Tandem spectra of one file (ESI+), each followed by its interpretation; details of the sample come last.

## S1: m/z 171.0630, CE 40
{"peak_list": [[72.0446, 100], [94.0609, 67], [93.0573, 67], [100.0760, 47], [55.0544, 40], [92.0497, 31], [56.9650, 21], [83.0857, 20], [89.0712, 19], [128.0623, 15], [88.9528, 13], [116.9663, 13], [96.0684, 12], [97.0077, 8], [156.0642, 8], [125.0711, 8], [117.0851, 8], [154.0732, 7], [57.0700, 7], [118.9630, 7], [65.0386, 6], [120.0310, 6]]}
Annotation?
Best ion formula, uncertain: C6H12NaO4+. This spectrum alone may not be enough to confirm it. Much of the strong signal is not assigned to this ion.

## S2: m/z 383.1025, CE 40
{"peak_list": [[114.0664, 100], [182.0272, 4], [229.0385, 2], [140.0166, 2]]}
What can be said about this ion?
Tentative formulas, best first: C15H19N4O6S+ (89% of fragment height). The first would be C15H18N4O6S as [M+H]+. If C15H19N4O6S+: main product ions: 182.0272 C8H8NO2S+, 114.0664 C4H8N3O+.

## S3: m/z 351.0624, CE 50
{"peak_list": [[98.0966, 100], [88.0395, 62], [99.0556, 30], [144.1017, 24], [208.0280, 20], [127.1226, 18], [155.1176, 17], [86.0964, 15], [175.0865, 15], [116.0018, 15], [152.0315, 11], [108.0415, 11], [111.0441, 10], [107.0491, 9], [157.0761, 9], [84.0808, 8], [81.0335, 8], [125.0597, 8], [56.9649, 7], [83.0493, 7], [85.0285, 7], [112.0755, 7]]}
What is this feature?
Small ions: 144.1017 C7H14NO2+, 125.0597 C7H9O2+, 112.0755 C6H10NO+, 111.0441 C6H7O2+, 107.0491 C7H7O+, 99.0556 C4H7N2O+, 98.0966 C6H12N+, 88.0395 C3H6NO2+, 86.0964 C5H12N+, 85.0285 C4H5O2+, 84.0808 C5H10N+, 83.0493 C5H7O+, 81.0335 C5H5O+. Tentative formulas, best first: C13H16N2NaO6S+ (87% of fragment height).

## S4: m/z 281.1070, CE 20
{"peak_list": [[281.1071, 100, "C12H17N4O2S+ (precursor)"], [123.0794, 12, "C6H9N3+•"], [122.0716, 8, "C6H8N3+"], [120.0810, 5, "C8H10N+"], [165.0773, 3, "C7H9N4O+"], [96.0810, 1, "C6H10N+"], [114.0664, 1, "C4H8N3O+"], [186.0214, 1]]}
Identity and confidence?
Tentatively Cc1ncc(Cn2c(C)c(CCO)sc2=O)c(N)n1 (C12H16N4O2S, [M+H]+). Confidence 0.62.
Candidates for C12H16N4O2S [M+H]+, with the chance of each: Cc1ncc(Cn2c(C)c(CCO)sc2=O)c(N)n1 (0.62); not listed (0.38)

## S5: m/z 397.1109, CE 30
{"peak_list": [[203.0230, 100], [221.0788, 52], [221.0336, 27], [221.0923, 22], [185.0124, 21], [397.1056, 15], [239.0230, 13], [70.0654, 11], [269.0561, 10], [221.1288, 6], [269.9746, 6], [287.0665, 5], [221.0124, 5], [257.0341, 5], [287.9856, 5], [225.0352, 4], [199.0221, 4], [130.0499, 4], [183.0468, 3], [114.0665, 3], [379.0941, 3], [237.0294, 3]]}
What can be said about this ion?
Losses from the precursor: C6H8O6 to 221.0788. Small ions: 70.0654 C4H8N+.

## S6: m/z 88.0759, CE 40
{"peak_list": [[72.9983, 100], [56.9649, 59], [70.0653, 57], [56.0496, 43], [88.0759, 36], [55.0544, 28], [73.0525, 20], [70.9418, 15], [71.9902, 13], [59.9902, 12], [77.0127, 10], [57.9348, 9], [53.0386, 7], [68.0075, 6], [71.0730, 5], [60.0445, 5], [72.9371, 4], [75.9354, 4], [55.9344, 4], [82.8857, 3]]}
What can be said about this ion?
C4H10NO+; most likely C4H9NO as [M+H]+. No structure assigned.

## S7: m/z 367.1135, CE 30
{"peak_list": [[191.0815, 100, "C10H11N2O2+"], [245.0103, 4], [305.0277, 4], [227.0225, 3], [185.0123, 3], [229.0381, 3], [267.0954, 2], [245.0335, 2]]}
Which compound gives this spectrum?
C16H19N2O8+; most likely C16H18N2O8 as [M+H]+. No structure assigned. Class: Organooxygen compounds. Confidence 0.82.

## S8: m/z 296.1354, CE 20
{"peak_list": [[150.0771, 100, "C6H8N5+"], [296.1355, 15, "C12H18N5O4+ (precursor)"], [151.0804, 3]]}
Annotation?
Best ion formula, uncertain: C12H18N5O4+. May be an in-source fragment. Confidence 0.66.

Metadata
Study organism: Homo sapiens
Project: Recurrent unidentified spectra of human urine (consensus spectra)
